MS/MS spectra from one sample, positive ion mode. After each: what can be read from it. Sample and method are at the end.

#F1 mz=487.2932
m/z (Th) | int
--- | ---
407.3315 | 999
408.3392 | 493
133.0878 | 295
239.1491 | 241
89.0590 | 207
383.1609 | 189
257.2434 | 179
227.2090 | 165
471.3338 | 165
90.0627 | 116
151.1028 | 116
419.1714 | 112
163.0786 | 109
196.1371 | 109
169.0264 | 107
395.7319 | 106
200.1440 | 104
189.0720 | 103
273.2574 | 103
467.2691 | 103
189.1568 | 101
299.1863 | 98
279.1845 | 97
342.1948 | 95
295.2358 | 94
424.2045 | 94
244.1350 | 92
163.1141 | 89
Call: Composition C22H47O9S+; not identified further. A better scan would help confirm this. Much of the strong signal is not assigned to this ion. RT = 6.2 min

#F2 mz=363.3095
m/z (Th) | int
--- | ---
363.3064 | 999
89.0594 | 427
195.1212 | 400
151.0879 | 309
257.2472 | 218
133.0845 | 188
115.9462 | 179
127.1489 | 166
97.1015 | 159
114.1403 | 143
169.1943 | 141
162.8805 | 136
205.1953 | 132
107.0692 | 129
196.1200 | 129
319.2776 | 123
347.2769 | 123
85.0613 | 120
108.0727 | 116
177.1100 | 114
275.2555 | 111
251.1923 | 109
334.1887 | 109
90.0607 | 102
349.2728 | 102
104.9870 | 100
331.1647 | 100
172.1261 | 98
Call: Best ion formula, uncertain: C20H43O5+. RT = 6.1 min

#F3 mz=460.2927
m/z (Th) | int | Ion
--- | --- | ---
363.3083 | 999 | C20H43O5+ loss of H3NO3S
364.3116 | 381 | 
195.1207 | 332 | 
380.3373 | 146 | 
381.3357 | 108 | 
89.0589 | 97 | C4H9O2+
151.1005 | 93 | 
363.3651 | 92 | 
133.0842 | 91 | 
365.3159 | 87 | 
385.2876 | 81 | 
369.1592 | 78 | 
196.1220 | 75 | 
257.2484 | 71 | C16H33O2+
113.1287 | 58 | 
443.2628 | 56 | C20H43O8S+ loss of NH3
363.3789 | 55 | 
107.0703 | 52 | C4H11O3+
250.2166 | 52 | C16H28NO+
335.2106 | 51 | 
99.1098 | 50 | 
460.2933 | 50 | C20H46NO8S+ precursor
88.0815 | 48 | 
90.0648 | 47 | 
155.1379 | 46 | 
235.1159 | 46 | 
370.1587 | 46 | 
326.3014 | 45 | 
Call: Tentatively CCCCCCCCCCCCOCCOCCOCCOCCOS(=O)(=O)O or a related isomer (C20H42O8S, [M+NH4]+). A better scan would help confirm this. Estimated probability 0.59. RT = 6.1 min.
Possible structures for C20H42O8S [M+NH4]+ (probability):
- CCCCCCCCCCCCOCCOCCOCCOCCOS(=O)(=O)O (59%)
- not listed (41%)

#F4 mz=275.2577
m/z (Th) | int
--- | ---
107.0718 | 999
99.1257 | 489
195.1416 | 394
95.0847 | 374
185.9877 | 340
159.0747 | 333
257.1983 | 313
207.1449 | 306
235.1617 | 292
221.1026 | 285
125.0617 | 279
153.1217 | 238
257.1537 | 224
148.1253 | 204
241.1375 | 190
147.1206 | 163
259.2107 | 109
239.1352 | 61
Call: Best ion formula, uncertain: C16H35O3+. A better scan would help confirm this. Much of the strong signal is not assigned to this ion. RT = 6.0 min

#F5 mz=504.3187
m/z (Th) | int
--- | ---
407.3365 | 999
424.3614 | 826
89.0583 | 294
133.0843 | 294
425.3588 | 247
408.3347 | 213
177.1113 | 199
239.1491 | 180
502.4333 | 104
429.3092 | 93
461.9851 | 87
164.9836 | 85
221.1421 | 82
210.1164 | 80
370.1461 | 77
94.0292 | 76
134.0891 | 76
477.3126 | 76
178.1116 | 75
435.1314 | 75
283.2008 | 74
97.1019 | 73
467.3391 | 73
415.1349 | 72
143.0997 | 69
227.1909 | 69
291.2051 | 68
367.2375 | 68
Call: Best ion formula, uncertain: C22H50NO9S+. A better scan would help confirm this. RT = 6.3 min

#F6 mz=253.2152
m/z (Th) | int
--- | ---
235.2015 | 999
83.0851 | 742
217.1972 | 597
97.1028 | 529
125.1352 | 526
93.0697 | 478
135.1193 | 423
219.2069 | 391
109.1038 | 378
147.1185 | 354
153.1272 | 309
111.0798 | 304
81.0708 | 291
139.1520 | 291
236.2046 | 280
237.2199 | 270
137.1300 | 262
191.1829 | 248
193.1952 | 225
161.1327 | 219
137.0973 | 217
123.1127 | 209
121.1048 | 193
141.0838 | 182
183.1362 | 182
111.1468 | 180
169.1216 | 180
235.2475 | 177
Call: Composition C16H29O2+; not identified further. Much of the strong signal is not assigned to this ion. RT = 5.9 min

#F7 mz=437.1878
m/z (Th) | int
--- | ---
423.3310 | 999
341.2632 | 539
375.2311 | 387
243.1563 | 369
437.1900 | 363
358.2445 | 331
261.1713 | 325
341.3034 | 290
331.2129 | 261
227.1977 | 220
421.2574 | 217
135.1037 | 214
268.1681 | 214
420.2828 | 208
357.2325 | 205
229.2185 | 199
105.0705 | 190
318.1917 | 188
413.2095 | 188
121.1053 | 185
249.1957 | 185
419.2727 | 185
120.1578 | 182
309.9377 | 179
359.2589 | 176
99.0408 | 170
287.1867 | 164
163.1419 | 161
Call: Losses from the precursor: SO3 to 357.2325. Fragments with one fitting formula: 105.0705 C8H9+. RT = 6.1 min

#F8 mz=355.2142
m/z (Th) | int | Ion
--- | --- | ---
107.0703 | 999 | C4H11O3+
275.2574 | 147 | C16H35O3+ loss of SO3
187.0262 | 134 | C4H11O6S+ loss of C12H24
108.0718 | 57 | 
89.0603 | 46 | C4H9O2+
276.2638 | 42 | 
Call: Likely 2-(2-dodecoxyethoxy)ethyl hydrogen sulfate, CCCCCCCCCCCCOCCOCCOS(=O)(=O)O or a close isomer (C16H34O6S, [M+H]+). Estimated probability 0.75. RT = 6.0 min.
Possible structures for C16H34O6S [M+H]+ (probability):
- 2-(2-dodecoxyethoxy)ethyl hydrogen sulfate, CCCCCCCCCCCCOCCOCCOS(=O)(=O)O (75%)
- not listed (25%)

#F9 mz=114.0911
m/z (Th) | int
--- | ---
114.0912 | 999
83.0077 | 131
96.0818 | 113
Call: Composition C6H12NO+; not identified further. A better scan would help confirm this. RT = 6.0 min

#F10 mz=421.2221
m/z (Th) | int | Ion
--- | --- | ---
341.2642 | 999 | C18H38NaO4+ loss of SO3
342.2700 | 159 | 
421.2220 | 110 | C18H38NaO7S+ precursor
133.0854 | 80 | C6H13O3+
Call: Likely 2-[2-(2-dodecoxyethoxy)ethoxy]ethyl hydrogen sulfate, CCCCCCCCCCCCOCCOCCOCCOS(=O)(=O)O or a close isomer (C18H38O7S, [M+Na]+). Estimated probability 0.72. RT = 6.1 min.
Possible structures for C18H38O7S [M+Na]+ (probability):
- 2-[2-(2-dodecoxyethoxy)ethoxy]ethyl hydrogen sulfate, CCCCCCCCCCCCOCCOCCOCCOS(=O)(=O)O (72%)
- not listed (28%)

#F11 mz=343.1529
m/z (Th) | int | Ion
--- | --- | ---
163.0754 | 999 | C10H11O2+ loss of C10H12O3
105.0340 | 510 | C7H5O+
164.0769 | 126 | 
240.2339 | 44 | 
Call: Best ion formula, uncertain: C20H23O5+. A better scan would help confirm this. Estimated probability 0.77. RT = 6.2 min

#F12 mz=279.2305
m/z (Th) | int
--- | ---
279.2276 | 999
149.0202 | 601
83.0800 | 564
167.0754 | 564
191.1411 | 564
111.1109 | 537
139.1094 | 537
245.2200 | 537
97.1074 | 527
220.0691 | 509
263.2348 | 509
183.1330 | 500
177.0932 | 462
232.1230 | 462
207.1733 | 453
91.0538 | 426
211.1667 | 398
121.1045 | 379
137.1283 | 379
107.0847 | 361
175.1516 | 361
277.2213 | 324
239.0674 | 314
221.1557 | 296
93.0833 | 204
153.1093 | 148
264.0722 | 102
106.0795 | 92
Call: Losses from the precursor: C5H8 to 211.1667. Fragments with one fitting formula: 107.0847 C8H11+, 91.0538 C7H7+. Commonly read as 91.0538 (benzyl or tropylium), though other structures fit. RT = 6.2 min

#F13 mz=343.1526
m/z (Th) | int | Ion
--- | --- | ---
163.0750 | 999 | C10H11O2+ loss of C10H12O3
105.0333 | 292 | C7H5O+
164.0768 | 106 | 
Call: [M+H]+ of C20H22O5; best candidate, uncertain: Di(propylene glycol) dibenzoate, CC(COCC(C)OC(=O)c1ccccc1)OC(=O)c1ccccc1. A better scan would help confirm this. Estimated probability 0.50. RT = 6.3 min.
Possible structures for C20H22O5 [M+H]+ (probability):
- Di(propylene glycol) dibenzoate, CC(COCC(C)OC(=O)c1ccccc1)OC(=O)c1ccccc1 (50%)
- 2-(2-benzoyloxypropoxy)propyl benzoate, CC(COC(=O)c1ccccc1)OCC(C)OC(=O)c1ccccc1 (7%)
- 3-(3-benzoyloxypropoxy)propyl benzoate, O=C(OCCCOCCCOC(=O)c1ccccc1)c1ccccc1 (6%)
- not listed (37%)

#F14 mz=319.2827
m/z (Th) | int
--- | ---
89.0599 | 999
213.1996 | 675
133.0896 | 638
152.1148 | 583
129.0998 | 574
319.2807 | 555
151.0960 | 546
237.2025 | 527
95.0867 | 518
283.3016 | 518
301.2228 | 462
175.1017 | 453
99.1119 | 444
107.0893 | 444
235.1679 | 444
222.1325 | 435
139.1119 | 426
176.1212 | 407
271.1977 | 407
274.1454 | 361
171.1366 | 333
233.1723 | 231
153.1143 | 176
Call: Composition C18H39O4+; not identified further. A better scan would help confirm this. Much of the strong signal is not assigned to this ion. RT = 6.1 min

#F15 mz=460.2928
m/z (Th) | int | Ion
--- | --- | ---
363.3097 | 999 | C20H43O5+ loss of H3NO3S
364.3129 | 392 | 
133.0851 | 292 | C6H13O3+
195.1219 | 156 | C8H19O5+
177.1105 | 99 | C8H17O4+
380.3328 | 64 | 
107.0708 | 60 | C4H11O3+
392.1781 | 52 | 
89.0604 | 51 | C4H9O2+
381.3503 | 47 | 
401.2755 | 47 | 
365.3107 | 41 | 
Call: Tentatively CCCCCCCCCCCCOCCOCCOCCOCCOS(=O)(=O)O or a related isomer (C20H42O8S, [M+NH4]+). Likely class: Organic sulfuric acids and derivatives. Estimated probability 0.60. RT = 6.1 min.
Possible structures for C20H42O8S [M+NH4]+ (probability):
- CCCCCCCCCCCCOCCOCCOCCOCCOS(=O)(=O)O (60%)
- not listed (40%)

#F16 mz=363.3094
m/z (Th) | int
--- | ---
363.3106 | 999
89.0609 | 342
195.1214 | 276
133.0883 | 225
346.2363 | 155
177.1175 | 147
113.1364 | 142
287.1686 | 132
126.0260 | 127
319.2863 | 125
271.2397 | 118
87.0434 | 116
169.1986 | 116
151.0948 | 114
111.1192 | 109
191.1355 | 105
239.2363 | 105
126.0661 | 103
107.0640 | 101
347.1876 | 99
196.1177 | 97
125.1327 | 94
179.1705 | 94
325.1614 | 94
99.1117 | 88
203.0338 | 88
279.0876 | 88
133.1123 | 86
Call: Best ion formula, uncertain: C20H43O5+. RT = 6.2 min

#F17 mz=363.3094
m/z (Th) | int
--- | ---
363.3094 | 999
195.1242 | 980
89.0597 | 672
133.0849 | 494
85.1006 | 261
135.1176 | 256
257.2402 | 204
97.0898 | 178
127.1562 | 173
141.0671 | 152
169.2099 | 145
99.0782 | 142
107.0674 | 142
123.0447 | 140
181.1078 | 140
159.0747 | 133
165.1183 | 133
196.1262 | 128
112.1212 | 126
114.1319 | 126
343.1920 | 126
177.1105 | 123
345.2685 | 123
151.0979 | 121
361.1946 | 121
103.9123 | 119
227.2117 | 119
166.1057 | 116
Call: Best ion formula, uncertain: C20H43O5+. RT = 6.1 min

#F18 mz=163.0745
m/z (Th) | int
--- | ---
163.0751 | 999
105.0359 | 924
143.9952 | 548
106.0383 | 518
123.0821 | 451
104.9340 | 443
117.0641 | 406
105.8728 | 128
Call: Best ion formula, uncertain: C10H11O2+. Much of the strong signal is not assigned to this ion. RT = 6.3 min

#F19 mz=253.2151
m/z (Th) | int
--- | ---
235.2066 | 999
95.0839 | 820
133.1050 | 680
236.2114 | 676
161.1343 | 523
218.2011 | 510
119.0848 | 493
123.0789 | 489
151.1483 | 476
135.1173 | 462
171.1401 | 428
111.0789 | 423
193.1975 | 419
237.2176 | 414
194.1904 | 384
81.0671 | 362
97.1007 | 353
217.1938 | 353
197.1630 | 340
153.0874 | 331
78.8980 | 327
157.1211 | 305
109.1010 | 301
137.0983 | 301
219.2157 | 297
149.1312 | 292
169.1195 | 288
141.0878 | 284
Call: Composition C16H29O2+; not identified further. Much of the strong signal is not assigned to this ion. RT = 6.0 min

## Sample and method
Organism or sample type: Homo sapiens
Mass spectrometer: maXis
Preparation in this study: Moist swabs (50% ethanol) extracted in ethanol-water 1:1; reverse phase C18 LC, positive electrospray on a maXis Impact HD QTOF; amitriptyline as internal standard.
Extract: ethanol-water (1:1)
Material: skin swab, index finger
Clinical group: healthy
Method: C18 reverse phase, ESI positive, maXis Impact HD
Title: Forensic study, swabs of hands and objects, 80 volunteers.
Tags: Forensic, Objects, Human habitat, Hands, Skin, Swab
